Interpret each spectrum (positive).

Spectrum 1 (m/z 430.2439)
50-100%: 216.123 [C10H18NO4+]
15-50%: 123.117 [C9H15+]; 159.065 [C7H11O4+]; 430.244 [C21H36NO8+ precursor]
0-15%: 81.070 [C6H9+]; 84.081 [C5H10N+ tetrahydropyridinium (piperidine type)]; 102.091 [C5H12NO+]; 115.039 [C5H7O3+]; 217.126; 349.197
Result: Likely COC(=O)CCC(=O)OCCN1C(C)(C)CC(OC(=O)CCC(=O)OC)CC1(C)C (C21H35NO8, [M+H]+). RT = 3.1 min.
Chance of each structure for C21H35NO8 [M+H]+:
- COC(=O)CCC(=O)OCCN1C(C)(C)CC(OC(=O)CCC(=O)OC)CC1(C)C: 0.78
- not listed: 0.22

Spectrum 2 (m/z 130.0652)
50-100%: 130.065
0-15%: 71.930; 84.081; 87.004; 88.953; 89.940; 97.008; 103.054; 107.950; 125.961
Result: Tentative composition C9H8N+. RT = 3.1 min

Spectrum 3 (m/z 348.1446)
50-100%: 295.096 [C18H15O4+ (loss of 2 H2O + NH3)]
15-50%: 253.086 [C16H13O3+ (loss of C2H9NO3)]; 256.228; 277.086 [C18H13O3+ (loss of H9NO3)]; 312.253; 329.112; 330.118; 330.264
0-15%: 94.065; 238.217
Result: C18H22NO6+; most likely C18H18O6 as [M+NH4]+. No structure assigned. RT = 3.2 min.
Chance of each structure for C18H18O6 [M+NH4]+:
- O=C(O)CCc1ccc(O)c(-c2cc(CCC(=O)O)ccc2O)c1: 0.11
- not listed: 0.89

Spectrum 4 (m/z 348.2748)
50-100%: 348.274 [C18H38NO5+ precursor]
15-50%: 295.096; 330.263
0-15%: 81.070 [C6H9+]; 89.060; 256.227 [C15H30NO2+ (loss of C3H8O3)]; 276.232 [C18H30NO+ (loss of H8O4)]; 294.243 [C18H32NO2+ (loss of 3 H2O)]; 312.253 [C18H34NO3+ (loss of 2 H2O)]; 330.116
Result: Tentative composition C18H38NO5+. RT = 3.2 min.
Chance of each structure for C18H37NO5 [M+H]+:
- OCCCCCCCCCCCCC(O)C1NC(CO)C(O)C1O: 0.14
- Broussonetine M, OCCCC(O)CCCCCCCCCC1NC(CO)C(O)C1O: 0.07
- OCCCCC(O)CCCCCCCCC1NC(CO)C(O)C1O: 0.03
- not listed: 0.76

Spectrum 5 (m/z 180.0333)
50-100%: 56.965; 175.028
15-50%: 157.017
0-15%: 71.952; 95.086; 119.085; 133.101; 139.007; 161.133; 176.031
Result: Likely calcium adduct ion: CaC7H10NO2+. RT = 3.2 min

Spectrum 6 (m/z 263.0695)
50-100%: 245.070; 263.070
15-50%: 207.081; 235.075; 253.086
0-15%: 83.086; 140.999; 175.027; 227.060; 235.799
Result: Tentative composition C17H11O3+. This scan alone may not settle the call. RT = 3.2 min

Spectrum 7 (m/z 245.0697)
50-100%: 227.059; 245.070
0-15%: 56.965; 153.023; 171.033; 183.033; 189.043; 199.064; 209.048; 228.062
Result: Likely metal adduct ion. RT = 3.2 min

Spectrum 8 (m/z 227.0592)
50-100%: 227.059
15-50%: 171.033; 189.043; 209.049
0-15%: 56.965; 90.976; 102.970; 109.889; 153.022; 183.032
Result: Likely metal adduct ion. RT = 3.2 min

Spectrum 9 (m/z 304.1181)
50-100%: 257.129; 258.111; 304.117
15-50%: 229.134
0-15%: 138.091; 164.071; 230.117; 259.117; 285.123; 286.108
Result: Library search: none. No confident formula. Losses from the precursor: H2O to 286.108, C2H2O3 to 230.117. By mass alone: 138.091 C8H12NO+. RT = 3.3 min

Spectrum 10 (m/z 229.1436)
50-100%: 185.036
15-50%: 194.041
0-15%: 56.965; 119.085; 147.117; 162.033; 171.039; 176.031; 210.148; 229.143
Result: Tentative composition C12H21O4+. This ion alone may not settle the call. Much of the strong signal is not assigned to this ion. RT = 3.3 min

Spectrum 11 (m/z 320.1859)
50-100%: 302.176 [C18H24NO3+ (loss of H2O)]; 320.186 [C18H26NO4+ precursor]
15-50%: 239.071
0-15%: 211.076; 252.018; 303.179; 315.052
Result: C18H26NO4+; most likely C18H25NO4 as [M+H]+. No structure assigned. RT = 3.3 min

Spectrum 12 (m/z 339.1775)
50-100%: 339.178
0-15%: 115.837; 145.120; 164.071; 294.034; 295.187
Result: Tentative composition C16H28NaO6+. This scan alone may not settle the call. RT = 3.4 min

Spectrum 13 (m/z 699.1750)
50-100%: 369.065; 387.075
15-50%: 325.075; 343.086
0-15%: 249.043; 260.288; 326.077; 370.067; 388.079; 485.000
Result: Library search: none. Tentative formulas, best first: C34H35O14S+ (score 0.36, explains 83%). RT = 3.4 min

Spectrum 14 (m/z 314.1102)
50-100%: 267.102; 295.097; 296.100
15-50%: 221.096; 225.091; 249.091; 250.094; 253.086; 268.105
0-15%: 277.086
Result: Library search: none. No confident formula. Losses from the precursor: H2O to 296.100, CH2O2 + H2O to 250.094. RT = 3.4 min

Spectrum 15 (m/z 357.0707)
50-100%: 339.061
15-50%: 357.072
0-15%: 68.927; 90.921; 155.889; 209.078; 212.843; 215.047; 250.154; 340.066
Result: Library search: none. Tentative formulas, best first: C14H19ClNaO7+ (score 0.20, explains 45%). Losses from the precursor: H2O to 339.061. RT = 3.4 min

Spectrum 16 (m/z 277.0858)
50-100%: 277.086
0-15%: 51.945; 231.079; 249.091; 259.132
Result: Tentatively Tanshinone I, Cc1coc2c1C(=O)C(=O)c1c-2ccc2c(C)cccc12 or a related isomer (C18H12O3, [M+H]+). RT = 3.4 min

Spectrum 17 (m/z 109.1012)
50-100%: 67.055 [C5H7+ (loss of C3H6)]; 87.004; 109.101 [C8H13+ precursor]
15-50%: 81.070 [C6H9+ (loss of C2H4)]
0-15%: 67.935; 72.937; 77.999; 79.054 [C6H7+ (loss of C2H6)]; 86.007; 96.009
Result: Composition C8H13+; not identified further. RT = 3.4 min

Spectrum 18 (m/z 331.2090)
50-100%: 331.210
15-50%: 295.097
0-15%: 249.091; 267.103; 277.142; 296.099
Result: Composition C15H32NaO6+; not identified further. This ion alone may not settle the call. RT = 3.4 min

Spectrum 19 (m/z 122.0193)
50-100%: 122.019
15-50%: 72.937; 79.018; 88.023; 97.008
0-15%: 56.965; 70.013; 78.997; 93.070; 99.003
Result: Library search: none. No confident formula. RT = 3.4 min

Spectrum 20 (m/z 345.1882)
50-100%: 273.167 [C12H26NaO5+ (loss of C3H4O2)]; 345.189 [C15H30NaO7+ precursor]
0-15%: 81.070 [C6H9+]; 123.042 [C5H8NaO2+]; 162.112; 164.110; 225.192; 308.186
Result: C15H30NaO7+; most likely C15H30O7 as [M+Na]+. No structure assigned. RT = 3.4 min.
Chance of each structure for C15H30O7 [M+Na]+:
- CCCCOCCOCCOCCOCCOCCC(=O)O: 0.50
- CC(O)COC(C)COC(C)COC(C)COCCC(=O)O: 0.06
- not listed: 0.44

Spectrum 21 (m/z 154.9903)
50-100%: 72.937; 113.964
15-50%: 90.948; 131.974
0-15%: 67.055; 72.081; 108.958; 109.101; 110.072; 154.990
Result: Likely inorganic or metal-containing ion. RT = 3.5 min

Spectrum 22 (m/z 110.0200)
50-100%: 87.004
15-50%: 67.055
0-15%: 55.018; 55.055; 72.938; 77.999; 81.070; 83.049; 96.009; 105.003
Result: Likely magnesium adduct ion: MgC2H4N3O+. This scan alone may not settle the call. RT = 3.5 min

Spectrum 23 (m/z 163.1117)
50-100%: 163.112 [C11H15O+ precursor]
15-50%: 79.055 [C6H7+ (loss of C5H8O)]; 93.070 [C7H9+ (loss of C4H6O)]; 107.086 [C8H11+ (loss of C3H4O)]; 113.964; 119.086 [C9H11+ (loss of C2H4O)]; 121.101 [C9H13+ (loss of C2H2O)]; 135.117 [C10H15+ (loss of CO)]; 136.076; 145.102 [C11H13+ (loss of H2O)]
Result: Composition C11H15O+; not identified further. RT = 3.5 min

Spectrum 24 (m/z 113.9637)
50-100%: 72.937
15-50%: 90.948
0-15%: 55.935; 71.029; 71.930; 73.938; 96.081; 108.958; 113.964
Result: Likely iron adduct ion: FeC2H4NO+. RT = 3.5 min

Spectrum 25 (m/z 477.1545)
50-100%: 423.123 [C27H19O5+ (loss of 3 H2O)]
15-50%: 441.133 [C27H21O6+ (loss of 2 H2O)]
0-15%: 353.116; 371.127; 381.110; 387.101; 395.129 [C26H19O4+ (loss of CH6O4)]; 413.138 [C26H21O5+ (loss of CH2O2 + H2O)]; 424.128; 459.146
Result: C27H25O8+; most likely C27H24O8 as [M+H]+. No structure assigned. RT = 3.6 min

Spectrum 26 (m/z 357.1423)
50-100%: 325.116 [C16H18N2NaO4+ (loss of CH4O)]
15-50%: 281.127 [C15H18N2NaO2+ (loss of C2H4O3)]; 357.140 [C17H22N2NaO5+ precursor]
0-15%: 81.070; 123.042 [C5H8NaO2+]; 209.079 [C9H14NaO4+]; 269.102; 282.130; 326.121
Result: C17H22N2NaO5+; most likely C17H22N2O5 as [M+Na]+. No structure assigned. RT = 3.6 min

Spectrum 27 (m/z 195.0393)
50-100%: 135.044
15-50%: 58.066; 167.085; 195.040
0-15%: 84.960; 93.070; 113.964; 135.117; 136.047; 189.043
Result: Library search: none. No confident formula. RT = 3.6 min

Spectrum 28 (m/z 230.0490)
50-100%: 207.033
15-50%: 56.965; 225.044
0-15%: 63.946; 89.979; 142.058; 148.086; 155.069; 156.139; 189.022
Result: Likely siloxane background ion. RT = 3.6 min

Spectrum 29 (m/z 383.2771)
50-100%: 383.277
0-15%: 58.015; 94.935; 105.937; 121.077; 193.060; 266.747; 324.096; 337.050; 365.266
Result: Tentative composition C20H40NaO5+. This scan alone may not settle the call. RT = 3.6 min

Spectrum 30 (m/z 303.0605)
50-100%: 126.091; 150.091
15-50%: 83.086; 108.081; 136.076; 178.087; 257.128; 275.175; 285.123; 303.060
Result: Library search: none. No confident formula. By mass alone: 136.076 C8H10NO+, 108.081 C7H10N+, 83.086 C6H11+. Often a marker: 136.076 (tyrosine immonium); isomers are possible. RT = 3.6 min

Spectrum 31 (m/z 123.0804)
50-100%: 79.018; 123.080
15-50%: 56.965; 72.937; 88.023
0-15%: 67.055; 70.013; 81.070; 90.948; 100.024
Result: C8H11O+; most likely C8H10O as [M+H]+. No structure assigned. RT = 3.6 min

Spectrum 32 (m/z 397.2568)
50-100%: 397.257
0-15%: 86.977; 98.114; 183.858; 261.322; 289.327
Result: Tentative composition C20H38NaO6+. This scan alone may not settle the call. RT = 3.7 min

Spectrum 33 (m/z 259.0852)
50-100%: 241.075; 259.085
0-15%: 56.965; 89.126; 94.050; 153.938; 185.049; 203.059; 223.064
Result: Likely metal adduct ion. RT = 3.7 min

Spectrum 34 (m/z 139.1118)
50-100%: 69.070 [C5H9+ (loss of C4H6O)]; 74.097; 139.112 [C9H15O+ precursor]
15-50%: 55.055 [C4H7+ (loss of C5H8O)]; 56.965; 81.070 [C6H9+ (loss of C3H6O)]; 93.070 [C7H9+ (loss of C2H6O)]; 95.086 [C7H11+ (loss of C2H4O)]; 97.065 [C6H9O+ (loss of C3H6)]; 121.101 [C9H13+ (loss of H2O)]
Result: Composition C9H15O+; not identified further. RT = 3.7 min.
Chance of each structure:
- Trans,cis-2,6-Nonadienal, CCC=CCCC=CC=O as [M+H]+: 0.10
- 4-Hydroxynonenal, CCCCCC(O)C=CC=O as [M+H-H2O]+: 0.05
- 2-prop-2-enylcyclohexan-1-one, C=CCC1CCCCC1=O as [M+H]+: 0.03
- not listed: 0.82

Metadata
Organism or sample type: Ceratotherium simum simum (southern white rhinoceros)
Mass spectrometer: Q Exactive
Extract: methanol-water (1:1)
Method: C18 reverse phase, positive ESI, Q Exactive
Material: feces
Setting: zoo
Sex: female
Health: healthy
Latitude and longitude as deposited: 32.88 N, 117.23 W
Project: SD Zoo - Rhino fecal samples 2019
